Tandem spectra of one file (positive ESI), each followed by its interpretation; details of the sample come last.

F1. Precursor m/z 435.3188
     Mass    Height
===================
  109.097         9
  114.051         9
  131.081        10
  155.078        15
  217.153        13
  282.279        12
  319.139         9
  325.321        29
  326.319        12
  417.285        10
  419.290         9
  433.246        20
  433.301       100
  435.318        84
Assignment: Best ion formula, uncertain: C23H44N2NaO4+. Another ion of the same compound would help confirm this. Retention 348 s.

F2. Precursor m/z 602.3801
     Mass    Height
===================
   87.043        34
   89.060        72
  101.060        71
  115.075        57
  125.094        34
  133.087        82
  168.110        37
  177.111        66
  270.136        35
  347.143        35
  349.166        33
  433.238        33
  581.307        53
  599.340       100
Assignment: Fragments with one fitting formula: 115.075 C6H11O2+, 101.060 C5H9O2+, 89.060 C4H9O2+, 87.043 C4H7O2+. Formula: undetermined. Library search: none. Retention 274 s.

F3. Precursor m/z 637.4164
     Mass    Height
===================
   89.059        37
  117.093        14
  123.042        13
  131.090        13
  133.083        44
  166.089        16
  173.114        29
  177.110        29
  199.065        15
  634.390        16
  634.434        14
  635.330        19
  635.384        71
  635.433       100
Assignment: Fragments with one fitting formula: 89.059 C4H9O2+. Formula: undetermined. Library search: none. Retention 297 s.

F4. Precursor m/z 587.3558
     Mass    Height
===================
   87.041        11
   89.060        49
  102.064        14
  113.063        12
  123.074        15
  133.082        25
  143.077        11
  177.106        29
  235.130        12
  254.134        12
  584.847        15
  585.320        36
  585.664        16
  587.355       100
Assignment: Fragments with one fitting formula: 89.060 C4H9O2+. Formula: undetermined. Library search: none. Retention 257 s.

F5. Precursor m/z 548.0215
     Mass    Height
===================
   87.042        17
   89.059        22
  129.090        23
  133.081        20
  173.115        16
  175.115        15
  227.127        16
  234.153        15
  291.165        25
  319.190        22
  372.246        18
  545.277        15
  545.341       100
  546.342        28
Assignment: Fragments with one fitting formula: 89.059 C4H9O2+. Formula: undetermined. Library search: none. Retention 280 s.

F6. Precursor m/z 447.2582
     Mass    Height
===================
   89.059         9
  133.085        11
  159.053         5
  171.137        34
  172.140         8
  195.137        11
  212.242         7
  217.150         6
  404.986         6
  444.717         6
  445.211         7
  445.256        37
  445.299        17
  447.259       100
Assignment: Fragments with one fitting formula: 171.137 C10H19O2+, 89.059 C4H9O2+. Formula: undetermined. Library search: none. Retention 296 s.

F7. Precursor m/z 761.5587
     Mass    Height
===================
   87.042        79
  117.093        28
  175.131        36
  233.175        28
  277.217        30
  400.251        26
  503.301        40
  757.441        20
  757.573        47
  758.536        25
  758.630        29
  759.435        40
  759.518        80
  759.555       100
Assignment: Formula: undetermined. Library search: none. Retention 507 s.

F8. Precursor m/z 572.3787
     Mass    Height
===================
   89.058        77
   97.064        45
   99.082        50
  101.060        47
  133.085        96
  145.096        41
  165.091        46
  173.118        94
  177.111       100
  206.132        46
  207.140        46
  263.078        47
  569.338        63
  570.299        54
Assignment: Best ion formula, uncertain: C30H54NO9+. Retention 267 s.

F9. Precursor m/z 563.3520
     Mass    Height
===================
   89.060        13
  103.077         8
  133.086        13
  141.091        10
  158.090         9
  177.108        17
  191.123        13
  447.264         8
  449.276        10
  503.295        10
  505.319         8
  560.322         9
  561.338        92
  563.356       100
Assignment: Fragments with one fitting formula: 141.091 C8H13O2+. Formula: undetermined. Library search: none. Retention 279 s.

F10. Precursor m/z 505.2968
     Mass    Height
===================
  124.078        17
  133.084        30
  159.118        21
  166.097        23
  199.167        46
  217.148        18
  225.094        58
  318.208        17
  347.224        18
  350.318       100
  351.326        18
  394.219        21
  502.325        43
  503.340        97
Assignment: Fragments with one fitting formula: 166.097 C8H12N3O+. Formula: undetermined. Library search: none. Retention 331 s.

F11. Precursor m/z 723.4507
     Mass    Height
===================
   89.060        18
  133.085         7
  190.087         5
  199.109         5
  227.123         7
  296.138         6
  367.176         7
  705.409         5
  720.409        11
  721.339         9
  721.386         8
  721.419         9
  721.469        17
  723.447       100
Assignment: Fragments with one fitting formula: 89.060 C4H9O2+. Formula: undetermined. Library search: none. Retention 330 s.

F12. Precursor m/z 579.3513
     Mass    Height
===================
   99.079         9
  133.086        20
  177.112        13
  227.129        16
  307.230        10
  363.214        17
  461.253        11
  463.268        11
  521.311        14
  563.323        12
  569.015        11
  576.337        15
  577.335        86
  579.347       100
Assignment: Fragments with one fitting formula: 133.086 C6H13O3+. Formula: undetermined. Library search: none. Retention 276 s.
